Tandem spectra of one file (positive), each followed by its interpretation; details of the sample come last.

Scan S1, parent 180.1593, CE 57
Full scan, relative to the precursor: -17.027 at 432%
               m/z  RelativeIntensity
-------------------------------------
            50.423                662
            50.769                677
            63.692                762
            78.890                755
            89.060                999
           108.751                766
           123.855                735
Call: Ion formula probably C8H22NO3+. Some main peaks are unassigned, so the spectrum may be mixed. Observed at 502 s.

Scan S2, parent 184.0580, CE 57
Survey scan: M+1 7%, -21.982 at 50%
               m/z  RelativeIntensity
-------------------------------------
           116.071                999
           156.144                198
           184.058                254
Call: Ion C6H11NNaO4+, likely [M+Na]+ of C6H11NO4; structure open. Likely class: Carboxylic acids and derivatives. This ion alone may not settle the call. Observed at 503 s.
Peak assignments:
  184.058 precursor
  116.071 C5H10NO2+

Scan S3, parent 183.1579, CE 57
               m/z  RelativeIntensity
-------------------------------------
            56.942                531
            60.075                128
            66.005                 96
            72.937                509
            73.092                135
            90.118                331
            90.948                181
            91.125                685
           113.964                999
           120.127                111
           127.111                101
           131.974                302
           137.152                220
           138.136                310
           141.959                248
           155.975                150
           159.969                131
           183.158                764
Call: Mass differences fit CH3NO to 138.136. The spectrum may be mixed. Observed at 505 s.

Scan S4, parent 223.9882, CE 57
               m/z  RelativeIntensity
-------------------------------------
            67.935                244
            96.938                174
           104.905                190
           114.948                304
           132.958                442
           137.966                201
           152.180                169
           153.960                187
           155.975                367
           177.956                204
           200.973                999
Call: Reads as inorganic or metal-containing ion. Observed at 506 s.

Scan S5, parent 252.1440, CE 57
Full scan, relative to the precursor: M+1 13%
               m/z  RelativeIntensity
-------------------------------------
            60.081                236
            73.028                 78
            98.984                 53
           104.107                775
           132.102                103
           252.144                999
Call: Ion formula probably C10H22NO6+. A better scan would help confirm this. Observed at 507 s.
Peak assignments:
  252.144 precursor
  132.102 C6H14NO2+
  104.107 C5H14NO+
  73.028 C3H5O2+
  60.081 C3H10N+

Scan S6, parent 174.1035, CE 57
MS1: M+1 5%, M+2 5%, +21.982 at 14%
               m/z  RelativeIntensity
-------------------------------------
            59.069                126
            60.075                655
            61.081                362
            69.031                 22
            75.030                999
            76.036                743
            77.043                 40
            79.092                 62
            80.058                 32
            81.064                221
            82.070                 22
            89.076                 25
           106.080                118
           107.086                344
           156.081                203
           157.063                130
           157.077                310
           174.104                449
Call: Mass differences fit NH3 to 157.077. Observed at 514 s.

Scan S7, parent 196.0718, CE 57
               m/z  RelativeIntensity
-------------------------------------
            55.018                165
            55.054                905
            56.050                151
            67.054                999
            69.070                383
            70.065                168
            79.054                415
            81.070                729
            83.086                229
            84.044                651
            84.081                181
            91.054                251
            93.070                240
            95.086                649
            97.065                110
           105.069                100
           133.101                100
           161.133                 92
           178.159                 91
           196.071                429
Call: Fragments with one fitting formula: 105.069 C8H9+, 97.065 C6H9O+, 93.070 C7H9+, 91.054 C7H7+, 84.081 C5H10N+, 84.044 C4H6NO+, 83.086 C6H11+, 81.070 C6H9+, 79.054 C6H7+, 70.065 C4H8N+, 69.070 C5H9+, 67.054 C5H7+, 56.050 C3H6N+, 55.054 C4H7+, 55.018 C3H3O+. Possible markers: 91.054 (benzyl or tropylium), 84.081 (lysine or pipecolate immonium), 84.044 (glutamate or glutamine fragment). The spectrum may be mixed. Observed at 519 s.

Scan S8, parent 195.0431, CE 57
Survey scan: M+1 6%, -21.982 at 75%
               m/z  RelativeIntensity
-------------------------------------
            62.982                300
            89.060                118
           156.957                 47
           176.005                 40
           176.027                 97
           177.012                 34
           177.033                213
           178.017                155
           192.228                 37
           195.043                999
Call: Mass differences fit NH3 to 178.017, H2O to 177.033. Fragments with one fitting formula: 89.060 C4H9O2+. Possible markers: 89.060 (polyethylene glycol unit). Observed at 524 s.

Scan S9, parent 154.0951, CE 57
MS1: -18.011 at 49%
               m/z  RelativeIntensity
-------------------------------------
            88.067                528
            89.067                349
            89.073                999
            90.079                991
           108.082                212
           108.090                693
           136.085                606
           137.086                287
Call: Mass differences fit H2O to 136.085, CH2O2 to 108.090, CH2O2 + H2O to 90.079. Observed at 527 s.

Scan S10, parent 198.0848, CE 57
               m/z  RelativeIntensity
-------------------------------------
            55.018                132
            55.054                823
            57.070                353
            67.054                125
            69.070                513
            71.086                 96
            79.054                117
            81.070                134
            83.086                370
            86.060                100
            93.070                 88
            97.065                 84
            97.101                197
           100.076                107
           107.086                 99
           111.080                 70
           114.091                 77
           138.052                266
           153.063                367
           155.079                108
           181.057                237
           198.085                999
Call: [M+Na]+ of C6H13N3O3, probably Citrulline, NC(=O)NCCCC(N)C(=O)O. The spectrum may be mixed. Observed at 529 s.
Peak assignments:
  198.085 precursor
  181.057 C6H10N2NaO3+
  155.079 C5H12N2NaO2+
  153.063 C5H10N2NaO2+
  138.052 C5H9NNaO2+
  114.091 C6H12NO+
  100.076 C5H10NO+
  86.060 C4H8NO+
  71.086 C5H11+
  69.070 C5H9+
  67.054 C5H7+
  57.070 C4H9+
  55.054 C4H7+
  55.018 C3H3O+
Chance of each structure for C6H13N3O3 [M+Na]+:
  Citrulline, NC(=O)NCCCC(N)C(=O)O (0.86)
  something else (0.14)

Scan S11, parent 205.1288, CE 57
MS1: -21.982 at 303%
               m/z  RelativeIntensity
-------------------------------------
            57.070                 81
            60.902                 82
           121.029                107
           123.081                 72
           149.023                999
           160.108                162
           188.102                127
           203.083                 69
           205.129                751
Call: Mass differences fit NH3 to 188.102, CH3NO to 160.108. Fragments with one fitting formula: 160.108 C6H14N3O2+. Observed at 530 s.

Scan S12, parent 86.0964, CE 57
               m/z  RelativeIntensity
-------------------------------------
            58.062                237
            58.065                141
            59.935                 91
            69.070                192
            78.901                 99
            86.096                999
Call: Ion C5H12N+, likely [M+H]+ of C5H11N; structure open. The spectrum may be mixed. Observed at 533 s.

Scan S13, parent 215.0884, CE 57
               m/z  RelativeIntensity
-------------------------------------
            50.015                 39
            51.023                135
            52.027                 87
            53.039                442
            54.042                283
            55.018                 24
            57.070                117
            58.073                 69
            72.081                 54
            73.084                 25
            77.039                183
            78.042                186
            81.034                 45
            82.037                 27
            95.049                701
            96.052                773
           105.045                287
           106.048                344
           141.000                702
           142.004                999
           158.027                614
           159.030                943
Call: Fragments with one fitting formula: 105.045 C6H5N2+, 77.039 C6H5+, 72.081 C4H10N+, 57.070 C4H9+, 53.039 C4H5+, 51.023 C4H3+. The spectrum may be mixed. Observed at 534 s.

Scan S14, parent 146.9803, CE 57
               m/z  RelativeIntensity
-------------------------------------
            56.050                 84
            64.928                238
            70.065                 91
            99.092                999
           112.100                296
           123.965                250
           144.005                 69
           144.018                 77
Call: Not annotated. The spectrum may be mixed. Observed at 538 s.

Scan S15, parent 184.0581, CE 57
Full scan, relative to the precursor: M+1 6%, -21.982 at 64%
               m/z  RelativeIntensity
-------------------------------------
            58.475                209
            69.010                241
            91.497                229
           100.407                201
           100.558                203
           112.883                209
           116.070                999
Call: Composition C6H11NNaO4+; not identified further. This ion alone may not settle the call. Some main peaks are unassigned, so the spectrum may be mixed. Observed at 542 s.

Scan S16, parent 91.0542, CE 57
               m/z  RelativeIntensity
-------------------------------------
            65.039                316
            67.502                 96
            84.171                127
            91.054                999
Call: Composition C7H7+; not identified further. May be an in-source fragment. Observed at 542 s.
Peak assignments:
  91.054 precursor
  65.039 C5H5+

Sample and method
Instrument: Thermo Q Exactive HF hybrid Orbitrap
Run details: run type: blank
Project: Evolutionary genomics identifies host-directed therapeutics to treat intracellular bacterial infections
